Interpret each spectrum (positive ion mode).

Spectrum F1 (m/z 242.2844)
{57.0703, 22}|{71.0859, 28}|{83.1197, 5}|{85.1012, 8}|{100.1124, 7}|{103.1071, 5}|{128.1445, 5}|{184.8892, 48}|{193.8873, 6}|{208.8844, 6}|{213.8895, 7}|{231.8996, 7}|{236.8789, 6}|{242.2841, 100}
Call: Composition C16H36N+; not identified further. RT 5.8 min.

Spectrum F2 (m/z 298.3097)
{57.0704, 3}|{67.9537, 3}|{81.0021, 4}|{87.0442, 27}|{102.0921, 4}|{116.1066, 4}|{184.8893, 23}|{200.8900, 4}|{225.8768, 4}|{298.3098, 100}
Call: Best ion formula, uncertain: C19H40NO+. RT 5.9 min.

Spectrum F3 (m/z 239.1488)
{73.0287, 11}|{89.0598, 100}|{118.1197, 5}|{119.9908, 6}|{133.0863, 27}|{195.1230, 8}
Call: Likely pentaethylene glycol, OCCOCCOCCOCCOCCO (C10H22O6, [M+H]+). Class: Organooxygen compounds. (p = 0.90). RT 5.9 min.
Structure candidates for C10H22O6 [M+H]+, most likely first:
pentaethylene glycol, OCCOCCOCCOCCOCCO 0.90
none of these 0.10
Peak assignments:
73.0287 C3H5O2+ (C7H18O4 lost)
89.0598 C4H9O2+ (C6H14O4 lost)
133.0863 C6H13O3+ (C4H10O3 lost)
195.1230 C8H19O5+ (C2H4O lost)

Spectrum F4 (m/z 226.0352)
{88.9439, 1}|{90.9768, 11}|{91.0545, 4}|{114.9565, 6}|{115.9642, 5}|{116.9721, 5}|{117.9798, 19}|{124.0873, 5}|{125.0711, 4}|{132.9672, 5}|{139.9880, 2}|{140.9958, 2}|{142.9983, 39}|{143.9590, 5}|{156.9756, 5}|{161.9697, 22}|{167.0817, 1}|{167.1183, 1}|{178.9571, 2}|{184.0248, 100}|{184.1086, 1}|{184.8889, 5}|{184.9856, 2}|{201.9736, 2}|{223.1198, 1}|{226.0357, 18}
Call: Likely inorganic or metal-containing ion. This scan alone may not settle the call. (p = 0.78). RT 5.9 min.

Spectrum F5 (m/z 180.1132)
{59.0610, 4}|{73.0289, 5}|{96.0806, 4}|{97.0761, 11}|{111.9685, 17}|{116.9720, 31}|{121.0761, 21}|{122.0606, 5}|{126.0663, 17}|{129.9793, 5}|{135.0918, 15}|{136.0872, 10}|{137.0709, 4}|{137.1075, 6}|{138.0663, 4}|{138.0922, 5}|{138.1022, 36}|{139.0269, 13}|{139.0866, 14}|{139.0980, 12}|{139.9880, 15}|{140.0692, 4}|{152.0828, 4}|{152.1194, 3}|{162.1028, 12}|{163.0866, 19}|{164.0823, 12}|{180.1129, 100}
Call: Best ion formula, uncertain: C9H14N3O+. This scan alone may not settle the call. (p = 0.79). RT 5.9 min.
Peak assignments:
59.0610 C2H7N2+ (C7H7NO lost)
96.0806 C6H10N+ (C3H4N2O lost)
97.0761 C5H9N2+ (C4H5NO lost)
121.0761 C7H9N2+ (C2H5NO lost)
122.0606 C7H8NO+ (C2H6N2 lost)
126.0663 C5H8N3O+ (C4H6 lost)
135.0918 C8H11N2+ (CH3NO lost)
136.0872 C7H10N3+ (C2H4O lost)
137.0709 C7H9N2O+ (C2H5N lost)
137.1075 C8H13N2+ (HNCO lost)
138.0663 C6H8N3O+ (C3H6 lost)
138.0922 C8H12NO+ (CH2N2 lost)
138.1022 C7H12N3+ (C2H2O lost)
139.0866 C7H11N2O+ (C2H3N lost)
152.0828 C7H10N3O+ (C2H4 lost)
162.1028 C9H12N3+ (H2O lost)
163.0866 C9H11N2O+ (NH3 lost)
164.0823 C8H10N3O+ (CH4 lost)
180.1129 precursor

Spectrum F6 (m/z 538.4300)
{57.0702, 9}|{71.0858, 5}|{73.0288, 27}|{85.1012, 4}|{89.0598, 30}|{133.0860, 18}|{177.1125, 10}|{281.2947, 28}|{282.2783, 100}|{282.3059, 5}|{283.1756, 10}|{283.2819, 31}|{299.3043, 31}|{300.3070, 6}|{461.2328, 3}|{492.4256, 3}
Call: Best ion formula, uncertain: C28H60NO8+. (p = 0.61). RT 5.9 min.
Peak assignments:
57.0702 C4H9+
71.0858 C5H11+
73.0288 C3H5O2+
85.1012 C6H13+
282.2783 C18H36NO+
283.1756 C12H27O7+

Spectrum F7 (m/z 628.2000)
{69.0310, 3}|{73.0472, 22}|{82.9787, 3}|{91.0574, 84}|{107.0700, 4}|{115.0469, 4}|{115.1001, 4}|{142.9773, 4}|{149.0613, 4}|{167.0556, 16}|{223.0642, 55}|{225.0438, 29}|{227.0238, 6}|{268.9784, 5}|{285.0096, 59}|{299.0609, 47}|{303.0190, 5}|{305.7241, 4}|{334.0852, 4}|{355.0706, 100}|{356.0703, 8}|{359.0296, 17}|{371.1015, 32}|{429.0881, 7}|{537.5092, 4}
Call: Likely siloxane background ion. (p = 0.95). RT 5.9 min.

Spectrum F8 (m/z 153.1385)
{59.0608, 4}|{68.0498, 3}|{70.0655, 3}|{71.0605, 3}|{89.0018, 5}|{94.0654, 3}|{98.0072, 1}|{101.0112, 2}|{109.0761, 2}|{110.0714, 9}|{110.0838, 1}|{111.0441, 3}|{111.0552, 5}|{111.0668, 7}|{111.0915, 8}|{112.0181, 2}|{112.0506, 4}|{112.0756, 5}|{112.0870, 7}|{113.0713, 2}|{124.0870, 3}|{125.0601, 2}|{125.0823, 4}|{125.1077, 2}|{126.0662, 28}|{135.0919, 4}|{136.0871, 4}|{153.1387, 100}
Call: Best ion formula, uncertain: C9H17N2+. This scan alone may not settle the call. RT 5.9 min.

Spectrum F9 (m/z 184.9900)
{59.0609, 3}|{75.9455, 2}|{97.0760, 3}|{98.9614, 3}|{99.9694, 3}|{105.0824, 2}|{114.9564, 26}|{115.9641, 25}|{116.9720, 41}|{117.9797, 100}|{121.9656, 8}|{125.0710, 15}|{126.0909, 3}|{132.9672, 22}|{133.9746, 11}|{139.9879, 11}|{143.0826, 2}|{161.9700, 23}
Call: Likely inorganic or metal-containing ion. (p = 0.80). RT 6.0 min.

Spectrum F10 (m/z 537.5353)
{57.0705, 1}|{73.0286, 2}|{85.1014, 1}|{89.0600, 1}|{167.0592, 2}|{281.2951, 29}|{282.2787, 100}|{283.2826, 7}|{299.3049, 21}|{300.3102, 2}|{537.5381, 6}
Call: Tentatively N-[2-(hexadecanoylamino)ethyl]hexadecanamide, CCCCCCCCCCCCCCCC(=O)NCCNC(=O)CCCCCCCCCCCCCCC or a related isomer (C34H68N2O2, [M+H]+). Class: Fatty Acyls. (p = 0.68). RT 6.0 min.
Structure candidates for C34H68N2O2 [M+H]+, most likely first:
N-[2-(hexadecanoylamino)ethyl]hexadecanamide, CCCCCCCCCCCCCCCC(=O)NCCNC(=O)CCCCCCCCCCCCCCC 0.68
none of these 0.32
Peak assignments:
281.2951 C18H37N2+
282.2787 C18H36NO+
299.3049 C18H39N2O+
537.5381 precursor

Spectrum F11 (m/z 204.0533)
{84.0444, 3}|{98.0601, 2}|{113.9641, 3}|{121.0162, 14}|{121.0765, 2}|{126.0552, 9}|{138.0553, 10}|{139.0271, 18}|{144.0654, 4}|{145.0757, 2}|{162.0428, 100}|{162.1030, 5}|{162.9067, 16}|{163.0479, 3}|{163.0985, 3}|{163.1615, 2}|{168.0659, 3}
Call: C8H11KN3O+; most likely C8H11N3O as [M+K]+. No structure assigned. This ion alone may not settle the call. (p = 0.83). RT 6.0 min.
Peak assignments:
121.0162 C4H6KN2+ (C4H5NO lost)
139.0271 C4H8KN2O+ (C4H3N lost)
162.0428 C6H9KN3+ (C2H2O lost)

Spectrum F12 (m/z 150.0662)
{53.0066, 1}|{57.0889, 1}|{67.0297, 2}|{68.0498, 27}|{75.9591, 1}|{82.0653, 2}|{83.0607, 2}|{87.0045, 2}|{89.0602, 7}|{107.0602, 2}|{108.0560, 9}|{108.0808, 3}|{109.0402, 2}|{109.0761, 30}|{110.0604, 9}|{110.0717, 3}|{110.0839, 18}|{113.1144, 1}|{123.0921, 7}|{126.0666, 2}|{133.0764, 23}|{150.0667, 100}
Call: Best ion formula, uncertain: C7H8N3O+. RT 6.0 min.

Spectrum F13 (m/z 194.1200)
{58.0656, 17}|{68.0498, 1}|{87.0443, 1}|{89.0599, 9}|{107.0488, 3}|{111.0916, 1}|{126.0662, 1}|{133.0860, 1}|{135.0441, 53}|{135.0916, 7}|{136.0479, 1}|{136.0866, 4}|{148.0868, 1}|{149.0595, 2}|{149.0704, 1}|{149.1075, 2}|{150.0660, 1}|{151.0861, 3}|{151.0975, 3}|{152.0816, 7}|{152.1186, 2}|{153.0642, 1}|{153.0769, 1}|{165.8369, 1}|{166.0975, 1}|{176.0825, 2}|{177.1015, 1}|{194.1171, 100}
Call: C11H16NO2+; most likely C11H15NO2 as [M+H]+. No structure assigned. (p = 0.88). RT 6.0 min.
Peak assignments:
58.0656 C3H8N+ (C8H8O2 lost)
107.0488 C7H7O+ (C4H9NO lost)
135.0441 C8H7O2+ (C3H9N lost)
194.1171 precursor

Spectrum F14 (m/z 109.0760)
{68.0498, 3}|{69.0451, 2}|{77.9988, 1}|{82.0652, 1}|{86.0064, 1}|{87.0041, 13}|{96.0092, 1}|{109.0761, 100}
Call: C6H9N2+; most likely C6H8N2 as [M+H]+. No structure assigned. RT 6.0 min.

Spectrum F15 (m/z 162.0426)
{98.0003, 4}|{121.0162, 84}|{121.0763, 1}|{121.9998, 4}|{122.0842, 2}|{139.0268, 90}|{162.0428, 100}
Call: Reads as calcium adduct ion (CaC2H10N4O2+). (p = 0.67). RT 6.0 min.

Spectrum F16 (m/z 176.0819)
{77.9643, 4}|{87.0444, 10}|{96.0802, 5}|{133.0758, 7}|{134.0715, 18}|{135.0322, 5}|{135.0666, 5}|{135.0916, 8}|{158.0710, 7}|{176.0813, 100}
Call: C9H10N3O+; most likely C9H9N3O as [M+H]+. No structure assigned. RT 6.0 min.

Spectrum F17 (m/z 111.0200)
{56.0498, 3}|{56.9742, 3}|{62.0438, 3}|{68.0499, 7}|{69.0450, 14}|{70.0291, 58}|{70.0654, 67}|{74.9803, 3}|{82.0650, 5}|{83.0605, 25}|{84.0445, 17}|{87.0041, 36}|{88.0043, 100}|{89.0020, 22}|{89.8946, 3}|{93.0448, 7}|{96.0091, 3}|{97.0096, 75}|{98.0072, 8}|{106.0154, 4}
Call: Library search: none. No confident formula. RT 6.1 min.

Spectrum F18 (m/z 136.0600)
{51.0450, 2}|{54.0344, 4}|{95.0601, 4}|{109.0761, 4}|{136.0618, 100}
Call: Best ion formula, uncertain: C5H6N5+. RT 6.2 min.

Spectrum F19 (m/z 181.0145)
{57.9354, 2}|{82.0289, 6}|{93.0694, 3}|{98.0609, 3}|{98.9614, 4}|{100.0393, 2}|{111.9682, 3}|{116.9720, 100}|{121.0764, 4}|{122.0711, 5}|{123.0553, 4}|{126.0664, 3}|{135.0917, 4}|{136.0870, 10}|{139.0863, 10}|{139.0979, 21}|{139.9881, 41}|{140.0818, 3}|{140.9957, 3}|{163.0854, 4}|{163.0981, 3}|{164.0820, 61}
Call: Likely inorganic or metal-containing ion. This scan alone may not settle the call. (p = 0.77). RT 6.2 min.

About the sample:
Source given for the study: environmental samples
MS platform: Q Exactive
Preparation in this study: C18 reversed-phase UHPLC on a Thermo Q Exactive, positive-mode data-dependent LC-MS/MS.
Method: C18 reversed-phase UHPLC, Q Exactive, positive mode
Data set: EMP 500 Metabolomics
Keywords: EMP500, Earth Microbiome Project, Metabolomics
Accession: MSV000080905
